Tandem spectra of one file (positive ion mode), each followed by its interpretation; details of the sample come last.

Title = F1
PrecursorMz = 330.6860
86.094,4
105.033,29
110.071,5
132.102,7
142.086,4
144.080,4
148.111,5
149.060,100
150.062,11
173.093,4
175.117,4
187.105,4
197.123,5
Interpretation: Unknown. Observed at 70 s.

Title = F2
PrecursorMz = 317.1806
70.066,7
86.097,18 C5H12N+
88.039,5 C3H6NO2+
105.034,39 C7H5O+
106.039,6
110.068,6
116.070,12 C5H10NO2+
130.062,8
132.046,7
132.101,7 C6H14NO2+ loss of C7H11N3O3
136.074,6 C8H10NO+ loss of C5H15N3O4
141.066,7 C6H9N2O2+ loss of C7H16N2O3
143.118,9 C7H15N2O+ loss of C6H10N2O4
149.060,100 C9H9O2+ loss of C4H16N4O3
150.060,14
158.093,7
160.074,12 C8H8N4+•
173.127,8 C8H17N2O2+ loss of C5H8N2O3
201.121,6
242.150,6
243.137,7
258.158,5
Interpretation: Likely formula C13H24N4O5 ([M+H]+, ion C13H25N4O5+). A better scan would help confirm this. Observed at 43 s.

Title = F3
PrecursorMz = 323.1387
103.053,10 C8H7+
107.084,4
130.066,11
130.999,7
131.048,100 C9H7O+ loss of C10H12N2O2
132.054,7
139.035,4
145.048,4
146.058,13
149.011,8
158.059,21 C10H8NO+ loss of C9H11NO2
Interpretation: Tentatively O=C(C=Cc1ccccc1)NCCC1(O)C(=O)Nc2ccccc21 (C19H18N2O3, [M+H]+). Observed at 278 s.
Chance of each structure for C19H18N2O3 [M+H]+: 0.67 O=C(C=Cc1ccccc1)NCCC1(O)C(=O)Nc2ccccc21; 0.33 not listed

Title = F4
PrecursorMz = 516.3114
86.096,20 C5H12N+
127.040,4 C9H5N+•
129.103,4
136.078,3
142.094,5
158.092,8 C6H12N3O2+
171.113,6 C8H15N2O2+
175.119,25 C6H15N4O2+
176.122,4
197.128,6 C10H17N2O2+
201.123,3 C9H17N2O3+
225.123,13 C11H17N2O3+
242.148,8
243.133,11
257.161,13 C11H21N4O3+
265.113,8 C8H17N4O6+
266.101,3 C13H16NO5+
273.132,10
276.157,5
357.185,4 C14H25N6O5+ loss of C8H17NO2
498.303,7 C22H40N7O6+ loss of H2O
516.314,100 C22H42N7O7+ precursor
Interpretation: Likely formula C22H41N7O7 ([M+H]+, ion C22H42N7O7+). A better scan would help confirm this. Observed at 178 s.

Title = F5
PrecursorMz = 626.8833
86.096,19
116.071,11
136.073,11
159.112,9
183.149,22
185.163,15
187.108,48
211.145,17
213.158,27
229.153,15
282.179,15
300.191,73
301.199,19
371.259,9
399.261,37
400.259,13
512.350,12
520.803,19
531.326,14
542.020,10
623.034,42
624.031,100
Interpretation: By mass alone: 116.071 C5H10NO2+, 86.096 C5H12N+. Observed at 258 s.

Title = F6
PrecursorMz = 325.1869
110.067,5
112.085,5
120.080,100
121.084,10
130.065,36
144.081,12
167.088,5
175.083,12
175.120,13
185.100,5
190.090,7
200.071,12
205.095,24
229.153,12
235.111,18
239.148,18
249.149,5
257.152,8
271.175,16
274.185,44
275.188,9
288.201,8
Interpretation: By mass alone: 130.065 C9H8N+, 120.080 C8H10N+. Observed at 232 s.

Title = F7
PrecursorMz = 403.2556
86.096,55 C5H12N+
87.099,4
120.080,12 C8H10N+
125.106,5
136.076,7
142.122,16 C8H16NO+
143.117,17 C7H15N2O+
152.105,8
169.134,8 C9H17N2O+
173.128,11 C8H17N2O2+
187.104,7
187.143,100 C9H19N2O2+
188.147,6
189.124,25
197.127,29 C10H17N2O2+
198.128,5
201.120,5
215.139,21 C10H19N2O3+ loss of C8H16N2O3
233.146,6
240.141,5
290.174,5 C17H24NO3+ loss of CH11N3O3
299.187,7 C17H23N4O+ loss of CH12O5
Interpretation: Likely formula C18H34N4O6 ([M+H]+, ion C18H35N4O6+). Observed at 200 s.

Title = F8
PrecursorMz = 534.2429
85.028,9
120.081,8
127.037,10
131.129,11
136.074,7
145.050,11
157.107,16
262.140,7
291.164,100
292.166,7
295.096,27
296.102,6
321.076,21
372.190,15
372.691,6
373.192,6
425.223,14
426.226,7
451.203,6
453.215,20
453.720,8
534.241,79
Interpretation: Losses from the precursor: C6H10O5 to 372.190. By mass alone: 157.107 C6H13N4O+, 131.129 C5H15N4+, 120.081 C8H10N+, 85.028 C4H5O2+. Observed at 189 s.

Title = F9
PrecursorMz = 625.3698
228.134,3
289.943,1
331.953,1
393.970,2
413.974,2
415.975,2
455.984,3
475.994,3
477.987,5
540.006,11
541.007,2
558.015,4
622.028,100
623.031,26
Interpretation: Tentative composition C33H49N6O6+. Another ion of the same compound would help confirm this. Some main peaks are unassigned, so the spectrum may be mixed. Observed at 277 s.

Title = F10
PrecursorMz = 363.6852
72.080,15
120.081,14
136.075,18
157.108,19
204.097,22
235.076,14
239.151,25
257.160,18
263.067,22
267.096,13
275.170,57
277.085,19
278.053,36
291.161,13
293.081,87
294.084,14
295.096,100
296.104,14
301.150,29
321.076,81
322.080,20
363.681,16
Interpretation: By mass alone: 120.081 C8H10N+, 72.080 C4H10N+. Observed at 209 s.

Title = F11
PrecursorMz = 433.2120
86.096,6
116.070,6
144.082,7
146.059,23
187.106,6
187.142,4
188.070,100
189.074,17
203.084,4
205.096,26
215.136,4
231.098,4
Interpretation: By mass alone: 116.070 C5H10NO2+, 86.096 C5H12N+. Observed at 61 s.

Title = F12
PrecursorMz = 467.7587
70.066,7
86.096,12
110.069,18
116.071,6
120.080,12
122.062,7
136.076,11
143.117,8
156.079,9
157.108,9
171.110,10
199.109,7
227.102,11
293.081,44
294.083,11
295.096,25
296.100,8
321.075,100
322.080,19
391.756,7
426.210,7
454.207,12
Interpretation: By mass alone: 136.076 C8H10NO+, 120.080 C8H10N+, 116.071 C5H10NO2+, 86.096 C5H12N+. Observed at 223 s.

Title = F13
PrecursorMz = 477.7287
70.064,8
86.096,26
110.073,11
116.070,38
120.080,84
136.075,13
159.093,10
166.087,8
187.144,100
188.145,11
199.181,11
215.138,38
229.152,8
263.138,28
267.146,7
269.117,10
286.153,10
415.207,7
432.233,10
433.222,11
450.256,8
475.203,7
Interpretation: By mass alone: 166.087 C9H12NO2+, 120.080 C8H10N+, 116.070 C5H10NO2+, 86.096 C5H12N+, 70.064 C4H8N+. Observed at 242 s.

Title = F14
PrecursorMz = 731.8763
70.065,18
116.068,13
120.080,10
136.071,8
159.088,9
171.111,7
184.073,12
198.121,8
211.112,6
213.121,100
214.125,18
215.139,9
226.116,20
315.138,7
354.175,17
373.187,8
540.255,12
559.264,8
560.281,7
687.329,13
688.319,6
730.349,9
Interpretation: By mass alone: 120.080 C8H10N+, 70.065 C4H8N+. Observed at 259 s.

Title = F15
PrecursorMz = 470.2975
86.096,10 C5H12N+
145.028,26 C9H5O2+
147.043,53 C9H7O2+
155.080,14 C7H11N2O2+
157.107,19 C6H13N4O+
177.054,100 C10H9O3+
178.058,11
185.165,13 C10H21N2O+
204.102,31 C12H14NO2+
213.159,8 C11H21N2O2+
218.116,11 C13H16NO2+
234.111,39 C13H16NO3+
248.127,8 C14H18NO3+
284.124,18 C12H18N3O5+ loss of C10H22N2O
292.201,39 C16H26N3O2+ loss of C6H14N2O4
293.202,8
295.097,22
321.077,8
322.213,30
451.223,31
452.220,11
468.249,32
Interpretation: Tentative composition C22H40N5O6+. A better scan would help confirm this. Observed at 237 s.

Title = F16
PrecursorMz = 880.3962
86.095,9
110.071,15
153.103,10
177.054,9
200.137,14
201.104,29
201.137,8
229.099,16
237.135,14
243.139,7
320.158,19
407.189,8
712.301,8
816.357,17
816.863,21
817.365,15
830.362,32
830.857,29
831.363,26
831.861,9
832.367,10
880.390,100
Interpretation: By mass alone: 153.103 C8H13N2O+, 110.071 C5H8N3+, 86.095 C5H12N+. Observed at 266 s.

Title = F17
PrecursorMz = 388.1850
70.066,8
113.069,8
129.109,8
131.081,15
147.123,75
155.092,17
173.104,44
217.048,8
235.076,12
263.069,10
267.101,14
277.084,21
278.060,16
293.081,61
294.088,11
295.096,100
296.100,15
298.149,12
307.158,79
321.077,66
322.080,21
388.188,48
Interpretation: By mass alone: 147.123 C5H15N4O+, 70.066 C4H8N+. Observed at 171 s.

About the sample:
Source given for the study: food metagenome
Instrument: maXis
Material: food and beverage
Method: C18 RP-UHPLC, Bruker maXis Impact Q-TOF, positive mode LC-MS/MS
Extract: ethanol
Project: Global Foodomics dataset 3500
